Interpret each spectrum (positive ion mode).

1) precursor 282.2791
strong (>30%): 81.0700 [C6H9+] 83.0857 [C6H11+] 97.1015 [C7H13+] 247.2419 [C18H31+] 282.2792 [C18H36NO+ precursor]
medium (5-30%): 93.0700 [C7H9+] 95.0855 [C7H11+] 100.0757 [C5H10NO+] 107.0855 [C8H11+] 109.1013 [C8H13+] 111.1168 [C8H15+] 114.0916 [C6H12NO+] 121.1011 [C9H13+] 135.1170 [C10H15+] 149.1326 [C11H17+] 163.1483 264.1268 265.2523 [C18H33O+]
Call: Tentatively the lipid FA 18:1 amide (C18H35NO, [M+H]+). Elutes at 0.3 min.

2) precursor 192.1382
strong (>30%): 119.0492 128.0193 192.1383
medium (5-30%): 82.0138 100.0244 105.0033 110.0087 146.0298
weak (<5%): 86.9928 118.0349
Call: Composition C12H18NO+; not identified further. Some main peaks are unassigned, so the spectrum may be mixed. Elutes at 0.5 min.

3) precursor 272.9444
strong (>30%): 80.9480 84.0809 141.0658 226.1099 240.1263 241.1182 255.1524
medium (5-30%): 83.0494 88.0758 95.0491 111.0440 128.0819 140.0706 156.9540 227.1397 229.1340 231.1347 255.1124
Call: Reads as inorganic or metal-containing ion. A better scan would help confirm this. Elutes at 0.6 min.

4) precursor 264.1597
strong (>30%): 264.1595 [C15H22NO3+ precursor]
medium (5-30%): 246.1127
weak (<5%): 144.0656 [C6H10NO3+] 160.1121 [C11H14N+] 176.1065 [C11H14NO+] 190.0862 [C11H12NO2+] 190.1224 [C12H16NO+] 200.1068 [C13H14NO+] 202.1229 [C13H16NO+] 204.1018 [C12H14NO2+] 204.1381 [C13H18NO+] 218.1178 [C13H16NO2+] 218.1531 [C14H20NO+] 220.1331 [C13H18NO2+] 222.1121 [C12H16NO3+] 228.1023 228.1385 [C15H18NO+] 246.1497 [C15H20NO2+]
Call: Composition C15H22NO3+; not identified further. Elutes at 0.7 min.

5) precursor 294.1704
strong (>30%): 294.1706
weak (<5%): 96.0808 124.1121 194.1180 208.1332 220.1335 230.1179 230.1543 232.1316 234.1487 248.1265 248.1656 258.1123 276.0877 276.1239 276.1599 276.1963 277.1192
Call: Composition C16H24NO4+; not identified further. A better scan would help confirm this. Elutes at 0.7 min.

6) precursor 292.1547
strong (>30%): 292.1553 [C16H22NO4+ precursor]
weak (<5%): 160.1122 [C11H14N+] 176.1429 [C12H18N+] 204.1019 [C12H14NO2+] 218.1179 [C13H16NO2+] 228.1024 [C14H14NO2+] 228.1393 [C15H18NO+] 230.1543 [C15H20NO+] 232.1330 [C14H18NO2+] 246.1108 246.1494 [C15H20NO2+] 248.1627 260.1235 264.1225 [C14H18NO4+] 274.1083 274.1456 274.1811 275.1403
Call: Composition C16H22NO4+; not identified further. Elutes at 0.7 min.

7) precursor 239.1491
strong (>30%): 89.0598 [C4H9O2+] 133.0860 [C6H13O3+]
weak (<5%): 151.0967 177.1126 221.1290
Call: Likely pentaethylene glycol, OCCOCCOCCOCCOCCO (C10H22O6, [M+H]+). Class: Organooxygen compounds. Elutes at 0.7 min.
Ranked candidates for C10H22O6 [M+H]+: 0.84 pentaethylene glycol, OCCOCCOCCOCCOCCO; 0.16 other

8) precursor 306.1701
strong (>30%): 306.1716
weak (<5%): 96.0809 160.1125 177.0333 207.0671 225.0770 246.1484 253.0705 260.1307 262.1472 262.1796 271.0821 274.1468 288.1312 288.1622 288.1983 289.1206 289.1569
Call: Composition C17H24NO4+; not identified further. A better scan would help confirm this. Elutes at 0.8 min.

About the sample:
Source given for the study: environmental samples
Mass spectrometer: Q Exactive
Study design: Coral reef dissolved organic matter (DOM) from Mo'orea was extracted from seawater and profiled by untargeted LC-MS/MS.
Setting: coral reef, Mo'orea
Method: Q Exactive LC-MS/MS, PPL extract
Material: seawater DOM (PPL extract)
Study: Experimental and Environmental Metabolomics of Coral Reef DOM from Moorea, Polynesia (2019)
